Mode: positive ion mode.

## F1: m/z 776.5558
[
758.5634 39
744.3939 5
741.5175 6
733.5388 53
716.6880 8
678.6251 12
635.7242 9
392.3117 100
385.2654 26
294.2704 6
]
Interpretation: Best ion formula, uncertain: C45H79NO7P+. It comes off at 84.3 min.

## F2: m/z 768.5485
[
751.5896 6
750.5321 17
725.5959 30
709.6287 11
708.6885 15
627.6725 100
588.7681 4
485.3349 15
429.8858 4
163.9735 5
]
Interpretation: Best ion formula, uncertain: C43H79NO8P+. This scan alone may not settle the call. It comes off at 83.4 min.

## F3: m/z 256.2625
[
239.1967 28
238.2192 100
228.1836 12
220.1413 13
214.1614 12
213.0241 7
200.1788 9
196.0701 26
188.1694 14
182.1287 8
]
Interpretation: Best ion formula, uncertain: C16H34NO+. This scan alone may not settle the call. Some main peaks are unassigned, so the spectrum may be mixed. It comes off at 83.6 min.

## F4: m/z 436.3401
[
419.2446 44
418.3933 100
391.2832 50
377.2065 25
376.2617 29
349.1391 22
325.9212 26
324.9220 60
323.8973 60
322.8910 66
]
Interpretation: Best ion formula, uncertain: C26H46NO4+. Some main peaks are unassigned, so the spectrum may be mixed. It comes off at 84.0 min.

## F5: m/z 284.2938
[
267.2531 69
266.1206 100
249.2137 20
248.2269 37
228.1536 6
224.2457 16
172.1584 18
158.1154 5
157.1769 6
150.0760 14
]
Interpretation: Best ion formula, uncertain: C18H38NO+. It comes off at 84.0 min.

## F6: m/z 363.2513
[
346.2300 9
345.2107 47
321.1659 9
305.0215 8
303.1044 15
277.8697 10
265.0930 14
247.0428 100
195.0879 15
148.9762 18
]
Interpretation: Best ion formula, uncertain: C22H35O4+. This scan alone may not settle the call. Some main peaks are unassigned, so the spectrum may be mixed. It comes off at 83.9 min.

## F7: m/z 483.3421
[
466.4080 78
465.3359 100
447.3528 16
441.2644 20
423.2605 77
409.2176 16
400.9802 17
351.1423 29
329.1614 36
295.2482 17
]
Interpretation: Best ion formula, uncertain: C29H48NaO4+. This scan alone may not settle the call. It comes off at 83.3 min.

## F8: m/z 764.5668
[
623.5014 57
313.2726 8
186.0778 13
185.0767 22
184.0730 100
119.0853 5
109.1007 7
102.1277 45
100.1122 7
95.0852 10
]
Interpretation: Small ions: 109.1007 C8H13+, 102.1277 C6H16N+, 100.1122 C6H14N+, 95.0852 C7H11+. Formula: undetermined. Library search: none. It comes off at 83.9 min.

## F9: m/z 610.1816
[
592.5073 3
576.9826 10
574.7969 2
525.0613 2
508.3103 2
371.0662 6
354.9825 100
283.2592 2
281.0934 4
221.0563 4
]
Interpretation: Reads as siloxane background ion. This scan alone may not settle the call. (p = 0.93). It comes off at 84.4 min.

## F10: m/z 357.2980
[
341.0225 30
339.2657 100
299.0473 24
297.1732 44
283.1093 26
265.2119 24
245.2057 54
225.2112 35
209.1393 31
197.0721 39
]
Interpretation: Best ion formula, uncertain: C21H41O4+. This scan alone may not settle the call. Some main peaks are unassigned, so the spectrum may be mixed. It comes off at 83.8 min.

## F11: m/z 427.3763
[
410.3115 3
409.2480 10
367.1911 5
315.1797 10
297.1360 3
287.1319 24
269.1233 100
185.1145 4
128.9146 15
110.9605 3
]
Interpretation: The ion is C26H51O4+. This scan alone may not settle the call. Some main peaks are unassigned, so the spectrum may be mixed. It comes off at 83.8 min.

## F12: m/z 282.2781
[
282.2787 100 C18H36NO+ precursor
265.2521 34 C18H33O+ loss of NH3
247.2416 38 C18H31+ loss of H2O + NH3
149.1323 12 C11H17+
135.1166 13 C10H15+
128.1068 11 C7H14NO+
114.0912 13 C6H12NO+
111.1167 11 C8H15+
97.1011 16 C7H13+
95.0854 11 C7H11+
]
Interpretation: A weak lead: FA 18:1 amide, C18H35NO, [M+H]+. (p = 0.50). It comes off at 84.4 min.

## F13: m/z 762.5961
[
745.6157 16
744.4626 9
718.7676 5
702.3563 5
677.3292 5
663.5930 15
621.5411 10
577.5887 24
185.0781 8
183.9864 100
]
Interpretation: Best ion formula, uncertain: C42H85NO8P+. It comes off at 84.4 min.

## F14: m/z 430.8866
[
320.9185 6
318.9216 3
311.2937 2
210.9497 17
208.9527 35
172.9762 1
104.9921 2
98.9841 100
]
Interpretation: Reads as inorganic or metal-containing ion. (p = 0.80). It comes off at 84.5 min.

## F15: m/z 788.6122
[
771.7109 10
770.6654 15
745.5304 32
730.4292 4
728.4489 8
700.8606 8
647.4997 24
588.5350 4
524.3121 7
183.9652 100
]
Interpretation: Best ion formula, uncertain: C44H87NO8P+. It comes off at 84.4 min.

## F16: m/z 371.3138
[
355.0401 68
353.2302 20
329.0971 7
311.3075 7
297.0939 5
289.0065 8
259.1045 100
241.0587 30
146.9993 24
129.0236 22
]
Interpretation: The ion is C22H43O4+. This scan alone may not settle the call. Some main peaks are unassigned, so the spectrum may be mixed. It comes off at 84.7 min.

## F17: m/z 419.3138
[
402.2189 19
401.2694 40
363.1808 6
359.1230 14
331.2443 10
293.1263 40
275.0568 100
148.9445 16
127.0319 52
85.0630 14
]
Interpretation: Best ion formula, uncertain: C26H43O4+. Some main peaks are unassigned, so the spectrum may be mixed. It comes off at 83.5 min.

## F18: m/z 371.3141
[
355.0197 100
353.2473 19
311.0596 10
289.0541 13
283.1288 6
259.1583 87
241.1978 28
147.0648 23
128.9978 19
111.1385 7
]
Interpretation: The ion is C22H43O4+. This scan alone may not settle the call. Some main peaks are unassigned, so the spectrum may be mixed. It comes off at 83.6 min.

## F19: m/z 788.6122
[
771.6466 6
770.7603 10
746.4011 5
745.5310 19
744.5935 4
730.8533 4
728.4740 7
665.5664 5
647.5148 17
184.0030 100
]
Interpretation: Best ion formula, uncertain: C44H87NO8P+. It comes off at 83.2 min.

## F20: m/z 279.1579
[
261.2195 18
207.9651 12
201.0446 18
191.1038 17
149.0228 100 C8H5O3+
137.0966 13 C9H13O+
135.1161 11 C10H15+
121.1012 14 C9H13+
109.1008 20 C8H13+
95.0852 26 C7H11+
]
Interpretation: Tentatively Dibutyl phthalate, CCCCOC(=O)c1ccccc1C(=O)OCCCC or a related isomer (C16H22O4, [M+H]+). Class: Benzene and substituted derivatives. (p = 0.56). It comes off at 84.3 min.
Possible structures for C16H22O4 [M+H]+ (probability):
  Dibutyl phthalate, CCCCOC(=O)c1ccccc1C(=O)OCCCC (0.26)
  Butyl isobutyl phthalate, CCCCOC(=O)c1ccccc1C(=O)OCC(C)C (0.08)
  none of these (0.66)

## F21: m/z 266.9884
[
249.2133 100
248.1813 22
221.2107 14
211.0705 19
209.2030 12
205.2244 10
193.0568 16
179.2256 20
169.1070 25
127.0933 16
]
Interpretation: Reads as inorganic or metal-containing ion. This scan alone may not settle the call. (p = 0.78). It comes off at 84.6 min.

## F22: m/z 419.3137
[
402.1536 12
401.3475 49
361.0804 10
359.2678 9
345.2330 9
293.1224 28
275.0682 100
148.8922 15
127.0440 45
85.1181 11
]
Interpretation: Best ion formula, uncertain: C26H43O4+. This scan alone may not settle the call. Some main peaks are unassigned, so the spectrum may be mixed. It comes off at 84.6 min.

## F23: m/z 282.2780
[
282.2787 100 C18H36NO+ precursor
265.2521 34 C18H33O+ loss of NH3
247.2416 39 C18H31+ loss of H2O + NH3
149.1323 11 C11H17+
135.1166 14 C10H15+
128.1068 10 C7H14NO+
114.0912 13 C6H12NO+
111.1167 11 C8H15+
97.1011 16 C7H13+
95.0854 11 C7H11+
]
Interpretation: A weak lead: FA 18:1 amide, C18H35NO, [M+H]+. (p = 0.53). It comes off at 83.3 min.

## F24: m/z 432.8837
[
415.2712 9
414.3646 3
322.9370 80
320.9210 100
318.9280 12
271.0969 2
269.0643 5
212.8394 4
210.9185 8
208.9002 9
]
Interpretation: Reads as inorganic or metal-containing ion. This scan alone may not settle the call. (p = 0.76). It comes off at 83.0 min.

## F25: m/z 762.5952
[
745.5996 19
744.5137 10
726.7769 7
719.4381 9
702.6383 6
663.4465 16
621.5761 18
577.5248 19
185.0133 7
183.9998 100 C3H7NO6P+
]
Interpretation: Likely the lipid PE 37:0 (C42H84NO8P, [M+H]+). (p = 0.74). It comes off at 83.3 min.

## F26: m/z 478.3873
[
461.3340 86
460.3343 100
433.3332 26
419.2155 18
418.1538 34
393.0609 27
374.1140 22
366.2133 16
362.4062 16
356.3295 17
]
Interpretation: Best ion formula, uncertain: C29H52NO4+. This scan alone may not settle the call. It comes off at 83.6 min.

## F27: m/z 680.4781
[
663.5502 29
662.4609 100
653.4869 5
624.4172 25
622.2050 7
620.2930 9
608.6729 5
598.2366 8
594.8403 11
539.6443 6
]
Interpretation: Best ion formula, uncertain: C42H67NO4P+. This ion alone may not settle the call. It comes off at 83.8 min.

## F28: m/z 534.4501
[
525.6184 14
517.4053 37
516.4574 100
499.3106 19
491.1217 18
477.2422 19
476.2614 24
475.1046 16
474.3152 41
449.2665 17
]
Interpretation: Best ion formula, uncertain: C33H60NO4+. This scan alone may not settle the call. Some main peaks are unassigned, so the spectrum may be mixed. It comes off at 84.5 min.

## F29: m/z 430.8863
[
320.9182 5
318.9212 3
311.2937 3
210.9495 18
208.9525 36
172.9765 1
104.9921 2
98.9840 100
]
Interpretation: Reads as inorganic or metal-containing ion. (p = 0.80). It comes off at 83.4 min.

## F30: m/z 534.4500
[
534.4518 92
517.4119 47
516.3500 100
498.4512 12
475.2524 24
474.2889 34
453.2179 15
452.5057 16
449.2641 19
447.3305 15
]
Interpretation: Best ion formula, uncertain: C33H60NO4+. This scan alone may not settle the call. Some main peaks are unassigned, so the spectrum may be mixed. It comes off at 83.4 min.

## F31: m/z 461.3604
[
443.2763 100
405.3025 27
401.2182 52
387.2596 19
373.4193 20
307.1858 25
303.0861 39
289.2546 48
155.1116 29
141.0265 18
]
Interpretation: Best ion formula, uncertain: C29H49O4+. This scan alone may not settle the call. Some main peaks are unassigned, so the spectrum may be mixed. It comes off at 84.3 min.

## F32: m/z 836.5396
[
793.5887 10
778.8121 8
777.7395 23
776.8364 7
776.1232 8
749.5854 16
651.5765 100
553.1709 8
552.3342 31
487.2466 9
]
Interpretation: Best ion formula, uncertain: C46H79NO10P+. It comes off at 84.0 min.

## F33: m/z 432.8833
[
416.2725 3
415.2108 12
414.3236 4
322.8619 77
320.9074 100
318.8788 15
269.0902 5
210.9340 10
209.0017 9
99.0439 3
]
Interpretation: Reads as inorganic or metal-containing ion. This scan alone may not settle the call. (p = 0.78). It comes off at 84.1 min.

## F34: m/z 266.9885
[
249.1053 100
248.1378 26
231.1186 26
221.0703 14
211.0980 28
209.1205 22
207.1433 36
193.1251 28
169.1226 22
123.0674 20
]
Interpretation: Reads as inorganic or metal-containing ion. This scan alone may not settle the call. (p = 0.78). It comes off at 83.5 min.

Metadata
Species: Mus musculus
MS platform: LTQ Orbitrap Velos
This injection: treatment: mock (PBS); strain: C57BL/6J; material: brain cortex; time: 1 days; method: LC-MS/MS lipidomics, positive mode, C18 150 mm; extract: MPLEx chloroform/methanol, lipid phase
Data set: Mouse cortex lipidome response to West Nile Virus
Tags: omics, lipidomics, WNV
MassIVE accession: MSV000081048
